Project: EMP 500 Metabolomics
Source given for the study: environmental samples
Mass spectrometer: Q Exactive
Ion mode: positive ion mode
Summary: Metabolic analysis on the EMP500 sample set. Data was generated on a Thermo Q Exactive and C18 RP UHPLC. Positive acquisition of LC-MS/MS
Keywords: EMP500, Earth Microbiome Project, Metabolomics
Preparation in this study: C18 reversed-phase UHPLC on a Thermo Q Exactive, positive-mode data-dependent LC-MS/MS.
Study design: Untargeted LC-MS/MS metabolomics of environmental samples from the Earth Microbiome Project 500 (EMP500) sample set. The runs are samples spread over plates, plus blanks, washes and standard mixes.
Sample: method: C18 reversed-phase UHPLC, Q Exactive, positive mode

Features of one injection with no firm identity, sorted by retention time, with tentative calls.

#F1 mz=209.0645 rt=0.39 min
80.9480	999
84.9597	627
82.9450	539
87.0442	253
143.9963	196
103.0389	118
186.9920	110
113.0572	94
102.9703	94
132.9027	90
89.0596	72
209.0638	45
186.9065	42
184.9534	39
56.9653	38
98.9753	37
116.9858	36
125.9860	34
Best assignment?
Fragments with one fitting formula: 103.0389 C4H7O3+, 89.0596 C4H9O2+, 87.0442 C4H7O2+.

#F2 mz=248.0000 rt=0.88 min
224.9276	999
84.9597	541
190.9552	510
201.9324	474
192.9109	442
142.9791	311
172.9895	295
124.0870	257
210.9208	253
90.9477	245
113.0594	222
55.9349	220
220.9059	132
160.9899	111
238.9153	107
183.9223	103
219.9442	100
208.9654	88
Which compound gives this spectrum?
Reads as inorganic or metal-containing ion.

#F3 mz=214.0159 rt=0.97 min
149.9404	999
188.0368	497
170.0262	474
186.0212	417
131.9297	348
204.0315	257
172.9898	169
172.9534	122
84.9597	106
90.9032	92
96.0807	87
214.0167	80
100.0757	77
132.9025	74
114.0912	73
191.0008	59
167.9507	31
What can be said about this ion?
Losses from the precursor: CO to 186.0212, CO2 to 170.0262.

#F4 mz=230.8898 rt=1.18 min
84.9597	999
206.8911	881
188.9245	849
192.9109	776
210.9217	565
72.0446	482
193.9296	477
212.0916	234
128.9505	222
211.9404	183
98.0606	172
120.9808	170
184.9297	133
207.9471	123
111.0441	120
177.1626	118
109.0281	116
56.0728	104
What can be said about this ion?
Reads as inorganic or metal-containing ion.

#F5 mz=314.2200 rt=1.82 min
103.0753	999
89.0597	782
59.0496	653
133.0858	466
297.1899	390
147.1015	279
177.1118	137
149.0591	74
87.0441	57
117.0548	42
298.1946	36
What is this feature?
Tentative composition C13H32NO7+.
Annotated peaks: 59.0496: C3H7O+; 87.0441: C4H7O2+; 89.0597: C4H9O2+; 103.0753: C5H11O2+; 117.0548: C5H9O3+; 147.1015: C7H15O3+; 149.0591: C9H9O2+; 297.1899: C13H29O7+ (NH3 lost)
Structure candidates for C13H28O7 [M+NH4]+, most likely first: hexaethylene glycol monomethyl ether, COCCOCCOCCOCCOCCOCCO 0.20; something else 0.80

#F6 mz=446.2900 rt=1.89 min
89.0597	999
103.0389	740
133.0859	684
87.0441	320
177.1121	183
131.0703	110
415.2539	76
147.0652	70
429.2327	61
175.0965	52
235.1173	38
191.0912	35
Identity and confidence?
Fragments with one fitting formula: 103.0389 C4H7O3+, 89.0597 C4H9O2+, 87.0441 C4H7O2+. Often a marker: 89.0597 (polyethylene glycol unit); isomers are possible.

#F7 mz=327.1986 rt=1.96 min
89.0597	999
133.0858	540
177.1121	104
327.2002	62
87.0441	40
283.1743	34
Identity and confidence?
Likely heptaethylene glycol, OCCOCCOCCOCCOCCOCCOCCO (C14H30O8, [M+H]+).
Annotated peaks: 87.0441: C4H7O2+; 89.0597: C4H9O2+ (piece *CCOCCO); 177.1121: C8H17O4+ (piece *CCOCCOCCOCCO); 327.2002: precursor
Structure candidates for C14H30O8 [M+H]+, most likely first: heptaethylene glycol, OCCOCCOCCOCCOCCOCCOCCO 0.74; something else 0.26

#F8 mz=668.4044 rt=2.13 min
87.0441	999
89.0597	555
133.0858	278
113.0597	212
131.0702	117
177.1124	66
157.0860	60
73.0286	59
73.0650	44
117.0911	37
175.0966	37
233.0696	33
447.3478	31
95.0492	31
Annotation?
Fragments with one fitting formula: 89.0597 C4H9O2+, 87.0441 C4H7O2+, 73.0286 C3H5O2+. Often a marker: 89.0597 (polyethylene glycol unit); isomers are possible.

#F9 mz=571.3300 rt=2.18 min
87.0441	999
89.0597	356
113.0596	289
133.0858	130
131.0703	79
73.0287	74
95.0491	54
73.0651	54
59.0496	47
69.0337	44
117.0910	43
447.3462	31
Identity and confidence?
Candidate ion formulas, none certain: C30H51O8S+ 0.52; C26H51O13+ 0.26. Under C30H51O8S+: fragments: 131.0703 C6H11O3+, 117.0910 C6H13O2+, 113.0596 C6H9O2+, 95.0491 C6H7O+, 87.0441 C4H7O2+, 73.0651 C4H9O+, 73.0287 C3H5O2+, 69.0337 C4H5O+, 59.0496 C3H7O+.

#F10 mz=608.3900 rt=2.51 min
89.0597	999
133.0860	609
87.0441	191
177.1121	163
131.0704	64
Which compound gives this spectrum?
Tentative composition C32H54N3O8+. Another ion of the same compound would help confirm this.
Annotated peaks: 87.0441: C4H7O2+; 131.0704: C6H11O3+

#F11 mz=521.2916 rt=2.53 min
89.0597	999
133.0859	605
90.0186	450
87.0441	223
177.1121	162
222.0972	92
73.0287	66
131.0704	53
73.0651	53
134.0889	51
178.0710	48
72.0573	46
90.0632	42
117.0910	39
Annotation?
Fragments with one fitting formula: 131.0704 C6H11O3+, 89.0597 C4H9O2+, 87.0441 C4H7O2+, 73.0651 C4H9O+, 73.0287 C3H5O2+. Often a marker: 89.0597 (polyethylene glycol unit); isomers are possible.

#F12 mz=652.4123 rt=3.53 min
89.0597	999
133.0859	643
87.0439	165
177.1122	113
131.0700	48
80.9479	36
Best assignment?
Likely HO-PEG14-OH, OCCOCCOCCOCCOCCOCCOCCOCCOCCOCCOCCOCCOCCOCCO (C28H58O15, [M+NH4]+).
Annotated peaks: 87.0439: C4H7O2+; 89.0597: C4H9O2+ (piece *CCOCCO); 131.0700: C6H11O3+; 177.1122: C8H17O4+ (piece *CCOCCOCCOCCO)
Structure candidates for C28H58O15 [M+NH4]+, most likely first: HO-PEG14-OH, OCCOCCOCCOCCOCCOCCOCCOCCOCCOCCOCCOCCOCCOCCO 0.85; something else 0.15
